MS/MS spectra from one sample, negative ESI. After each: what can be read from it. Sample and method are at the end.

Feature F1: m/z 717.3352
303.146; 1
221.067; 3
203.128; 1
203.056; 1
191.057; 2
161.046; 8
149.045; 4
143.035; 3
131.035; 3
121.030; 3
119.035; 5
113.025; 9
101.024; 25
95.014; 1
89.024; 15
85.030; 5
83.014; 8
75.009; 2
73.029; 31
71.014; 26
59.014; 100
Tentative composition C34H53O16-. (p = 0.67). CE 27.5.
Assigned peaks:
  161.046 C6H9O5-
  149.045 C5H9O5-
  119.035 C4H7O4-
  113.025 C5H5O3-
  101.024 C4H5O3-
  89.024 C3H5O3-
  85.030 C4H5O2-
  83.014 C4H3O2-
  73.029 C3H5O2-
  71.014 C3H3O2-
  59.014 C2H3O2-

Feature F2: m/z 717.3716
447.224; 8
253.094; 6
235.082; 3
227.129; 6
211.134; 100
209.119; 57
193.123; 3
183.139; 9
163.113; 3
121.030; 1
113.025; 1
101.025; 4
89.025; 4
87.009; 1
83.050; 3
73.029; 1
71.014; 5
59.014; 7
Low-mass fragments fit 59.014 C2H3O2-. Ranked ion formulas (unconfirmed): C35H57O15- 0.45. CE 27.5.

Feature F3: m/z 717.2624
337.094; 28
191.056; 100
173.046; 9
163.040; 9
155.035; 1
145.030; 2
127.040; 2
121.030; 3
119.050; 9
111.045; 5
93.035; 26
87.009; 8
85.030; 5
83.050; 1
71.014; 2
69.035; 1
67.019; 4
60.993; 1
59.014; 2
Ranked ion formulas (unconfirmed): C32H45O18- 0.65; C43H42O8P- 0.12. If C32H45O18-: fragments: 337.094 C16H17O8-, 191.056 C7H11O6-, 173.046 C7H9O5-, 163.040 C9H7O3-, 119.050 C8H7O-, 111.045 C6H7O2-, 93.035 C6H5O-, 87.009 C3H3O3-, 85.030 C4H5O2-, 67.019 C4H3O-. CE 27.5.

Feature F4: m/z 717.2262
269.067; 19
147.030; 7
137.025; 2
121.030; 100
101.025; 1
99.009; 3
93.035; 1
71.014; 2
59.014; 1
Ranked ion formulas (unconfirmed): C31H41O19- 0.52. If right, neutral C31H42O19, [M-H]-. If C31H41O19-: peaks explained: 269.067 C12H13O7-, 147.030 C5H7O5-, 121.030 C7H5O2-. CE 27.5.

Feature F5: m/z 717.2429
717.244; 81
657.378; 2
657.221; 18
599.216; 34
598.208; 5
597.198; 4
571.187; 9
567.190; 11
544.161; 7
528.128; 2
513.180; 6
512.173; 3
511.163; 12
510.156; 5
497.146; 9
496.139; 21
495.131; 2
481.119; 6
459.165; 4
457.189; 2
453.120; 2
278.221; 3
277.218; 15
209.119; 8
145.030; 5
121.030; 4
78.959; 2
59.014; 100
Mass differences fit C2H4O2 to 657.221. Low-mass fragments fit 59.014 C2H3O2-. CE 27.5.

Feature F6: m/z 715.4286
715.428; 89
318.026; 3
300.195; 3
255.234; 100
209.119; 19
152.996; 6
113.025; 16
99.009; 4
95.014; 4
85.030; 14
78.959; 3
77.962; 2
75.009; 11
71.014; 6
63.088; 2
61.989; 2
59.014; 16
Likely formula C37H64O13 ([M-H]-, ion C37H63O13-). (p = 0.90). CE 27.5.
Assigned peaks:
  715.428 C37H63O13- (precursor)
  255.234 C16H31O2-
  209.119 C12H17O3-
  113.025 C5H5O3-
  85.030 C4H5O2-
  75.009 C2H3O3-
  71.014 C3H3O2-
  59.014 C2H3O2-

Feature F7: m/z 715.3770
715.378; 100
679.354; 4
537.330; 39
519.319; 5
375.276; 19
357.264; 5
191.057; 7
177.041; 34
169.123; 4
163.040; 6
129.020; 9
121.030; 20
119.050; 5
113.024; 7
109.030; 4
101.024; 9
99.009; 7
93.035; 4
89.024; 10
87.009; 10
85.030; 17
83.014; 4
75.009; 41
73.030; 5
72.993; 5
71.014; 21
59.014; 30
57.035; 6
Low-mass fragments fit 169.123 C10H17O2-, 129.020 C5H5O4-, 113.024 C5H5O3-, 109.030 C6H5O2-, 101.024 C4H5O3-, 99.009 C4H3O3-, 93.035 C6H5O-, 89.024 C3H5O3-, 87.009 C3H3O3-, 85.030 C4H5O2-, 83.014 C4H3O2-, 75.009 C2H3O3-, 73.030 C3H5O2-, 72.993 C2HO3-, 71.014 C3H3O2-, 59.014 C2H3O2-, 57.035 C3H5O-. Often a marker: 113.024 (hexuronic acid or hexose fragment), 89.024 (lactate); isomers are possible. CE 27.5.

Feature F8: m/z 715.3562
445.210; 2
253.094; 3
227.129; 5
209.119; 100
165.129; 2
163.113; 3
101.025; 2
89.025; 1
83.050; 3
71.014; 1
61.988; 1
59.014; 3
Ranked ion formulas (unconfirmed): C35H55O15- 0.37. CE 27.5.

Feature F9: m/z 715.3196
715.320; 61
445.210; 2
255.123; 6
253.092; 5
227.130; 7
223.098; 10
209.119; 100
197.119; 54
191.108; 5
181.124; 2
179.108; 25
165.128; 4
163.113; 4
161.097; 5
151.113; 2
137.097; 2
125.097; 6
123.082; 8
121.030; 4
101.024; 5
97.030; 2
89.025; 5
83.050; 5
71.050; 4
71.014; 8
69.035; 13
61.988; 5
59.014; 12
Low-mass fragments fit 125.097 C8H13O-, 123.082 C8H11O-, 71.014 C3H3O2-, 69.035 C4H5O-, 59.014 C2H3O2-. Ranked ion formulas (unconfirmed): C34H51O16- 0.46. CE 27.5.

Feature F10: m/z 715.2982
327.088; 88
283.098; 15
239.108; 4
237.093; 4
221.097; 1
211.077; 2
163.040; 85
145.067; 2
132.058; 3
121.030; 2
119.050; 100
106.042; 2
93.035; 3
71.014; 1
Ranked ion formulas (unconfirmed): C37H47O14- 0.43; C38H43N4O10- 0.10. CE 27.5.

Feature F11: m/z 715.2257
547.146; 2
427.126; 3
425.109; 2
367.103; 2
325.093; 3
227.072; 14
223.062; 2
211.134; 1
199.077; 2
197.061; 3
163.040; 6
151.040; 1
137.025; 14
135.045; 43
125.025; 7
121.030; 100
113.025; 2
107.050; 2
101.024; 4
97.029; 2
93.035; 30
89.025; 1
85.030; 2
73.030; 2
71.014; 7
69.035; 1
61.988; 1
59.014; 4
Tentative composition C35H39O16-. (p = 0.59). CE 27.5.
Assigned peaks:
  227.072 C14H11O3-
  163.040 C9H7O3-
  137.025 C7H5O3-
  135.045 C8H7O2-
  125.025 C6H5O3-
  121.030 C7H5O2-
  93.035 C6H5O-
  71.014 C3H3O2-
  59.014 C2H3O2-

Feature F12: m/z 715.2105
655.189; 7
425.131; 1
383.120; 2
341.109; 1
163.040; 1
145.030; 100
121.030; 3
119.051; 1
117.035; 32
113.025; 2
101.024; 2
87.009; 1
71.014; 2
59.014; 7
Tentative composition C31H39O19-. (p = 0.51). CE 27.5.
Assigned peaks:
  655.189 C29H35O17-
  145.030 C9H5O2-
  117.035 C8H5O-
  59.014 C2H3O2-

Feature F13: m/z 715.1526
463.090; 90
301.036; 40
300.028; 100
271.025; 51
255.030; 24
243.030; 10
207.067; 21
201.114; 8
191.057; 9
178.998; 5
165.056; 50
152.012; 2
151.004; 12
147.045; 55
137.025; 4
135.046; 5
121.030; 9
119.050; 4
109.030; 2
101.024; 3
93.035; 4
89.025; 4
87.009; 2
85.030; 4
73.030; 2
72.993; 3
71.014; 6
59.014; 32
Likely formula C33H32O18 ([M-H]-, ion C33H31O18-). (p = 0.79). CE 27.5.
Assigned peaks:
  463.090 C21H19O12-
  301.036 C15H9O7-
  300.028 C15H8O7-•
  243.030 C13H7O5-
  207.067 C11H11O4-
  201.114 C10H17O4-
  191.057 C7H11O6-
  165.056 C9H9O3-
  147.045 C9H7O2-
  135.046 C8H7O2-
  121.030 C7H5O2-
  119.050 C8H7O-
  71.014 C3H3O2-
  59.014 C2H3O2-

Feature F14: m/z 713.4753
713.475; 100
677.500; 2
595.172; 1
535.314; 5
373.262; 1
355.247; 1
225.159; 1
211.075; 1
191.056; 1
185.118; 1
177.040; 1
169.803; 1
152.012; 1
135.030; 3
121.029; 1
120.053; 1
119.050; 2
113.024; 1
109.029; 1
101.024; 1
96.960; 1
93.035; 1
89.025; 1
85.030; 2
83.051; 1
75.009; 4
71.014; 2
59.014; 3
Mass differences fit HCl to 677.500. Low-mass fragments fit 113.024 C5H5O3-, 101.024 C4H5O3-, 93.035 C6H5O-, 89.025 C3H5O3-, 85.030 C4H5O2-, 83.051 C5H7O-, 75.009 C2H3O3-, 71.014 C3H3O2-, 59.014 C2H3O2-. Often a marker: 113.024 (hexuronic acid or hexose fragment), 89.025 (lactate); isomers are possible. CE 27.5.

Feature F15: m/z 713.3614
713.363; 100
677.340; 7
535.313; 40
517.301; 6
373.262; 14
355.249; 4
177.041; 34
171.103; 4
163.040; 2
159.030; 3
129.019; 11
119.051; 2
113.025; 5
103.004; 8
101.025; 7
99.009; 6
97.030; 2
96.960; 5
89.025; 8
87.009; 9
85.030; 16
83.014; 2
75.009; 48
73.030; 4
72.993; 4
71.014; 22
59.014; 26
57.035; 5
Mass differences fit 2 H2O to 677.340. Low-mass fragments fit 171.103 C9H15O3-, 129.019 C5H5O4-, 113.025 C5H5O3-, 103.004 C3H3O4-, 101.025 C4H5O3-, 99.009 C4H3O3-, 89.025 C3H5O3-, 87.009 C3H3O3-, 85.030 C4H5O2-, 75.009 C2H3O3-, 73.030 C3H5O2-, 72.993 C2HO3-, 71.014 C3H3O2-, 59.014 C2H3O2-, 57.035 C3H5O-. Often a marker: 89.025 (lactate); isomers are possible. CE 27.5.

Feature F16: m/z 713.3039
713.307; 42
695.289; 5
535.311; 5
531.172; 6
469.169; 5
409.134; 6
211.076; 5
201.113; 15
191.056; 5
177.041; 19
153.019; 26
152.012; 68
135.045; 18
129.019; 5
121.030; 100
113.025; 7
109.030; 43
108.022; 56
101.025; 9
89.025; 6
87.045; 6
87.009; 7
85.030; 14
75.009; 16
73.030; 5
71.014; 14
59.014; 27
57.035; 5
Ranked ion formulas (unconfirmed): C34H49O16- 0.79. If right, neutral C34H50O16, [M-H]-. If C34H49O16-: fragment formulas: 531.172 C23H31O14-, 409.134 C16H25O12-, 211.076 C14H11O2-, 201.113 C10H17O4-, 191.056 C7H11O6-, 177.041 C6H9O6-, 153.019 C7H5O4-, 135.045 C8H7O2-, 129.019 C5H5O4-, 121.030 C7H5O2-, 113.025 C5H5O3-, 109.030 C6H5O2-, 101.025 C4H5O3-, 89.025 C3H5O3-, 87.045 C4H7O2-, 87.009 C3H3O3-, 85.030 C4H5O2-, 75.009 C2H3O3-, 73.030 C3H5O2-, 71.014 C3H3O2-, 59.014 C2H3O2-, 57.035 C3H5O-. CE 27.5.

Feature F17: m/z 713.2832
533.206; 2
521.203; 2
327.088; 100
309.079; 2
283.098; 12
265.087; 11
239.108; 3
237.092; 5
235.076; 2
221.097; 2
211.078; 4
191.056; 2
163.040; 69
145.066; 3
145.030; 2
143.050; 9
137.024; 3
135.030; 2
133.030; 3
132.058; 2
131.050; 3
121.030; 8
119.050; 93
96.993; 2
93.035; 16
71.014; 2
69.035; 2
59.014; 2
Low-mass fragments fit 93.035 C6H5O-. Often a marker: 93.035 (phenolate); isomers are possible. Ranked ion formulas (unconfirmed): C37H45O14- 0.23. CE 27.5.

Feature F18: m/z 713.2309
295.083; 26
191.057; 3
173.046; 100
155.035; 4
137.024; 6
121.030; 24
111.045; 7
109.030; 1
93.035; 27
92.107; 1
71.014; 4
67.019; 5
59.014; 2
Ranked ion formulas (unconfirmed): C32H41O18- 0.79. If right, neutral C32H42O18, [M-H]-. If C32H41O18-: fragment formulas: 295.083 C14H15O7-, 173.046 C7H9O5-, 155.035 C7H7O4-, 137.024 C7H5O3-, 121.030 C7H5O2-, 111.045 C6H7O2-, 93.035 C6H5O-, 67.019 C4H3O-. CE 27.5.

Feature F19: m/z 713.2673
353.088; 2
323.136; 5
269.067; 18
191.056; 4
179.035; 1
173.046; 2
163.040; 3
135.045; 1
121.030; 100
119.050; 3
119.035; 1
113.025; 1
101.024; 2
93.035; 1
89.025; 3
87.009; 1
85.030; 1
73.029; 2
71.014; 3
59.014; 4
Ranked ion formulas (unconfirmed): C33H45O17- 0.69. If right, neutral C33H46O17, [M-H]-. If C33H45O17-: fragment formulas: 323.136 C13H23O9-, 269.067 C12H13O7-, 121.030 C7H5O2-, 59.014 C2H3O2-. CE 27.5.

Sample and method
Study organism: Prunus persica
Mass spectrometer: Q Exactive
Project: Reference metabolome of Prunus persica, several tissues, redundant spectra removed
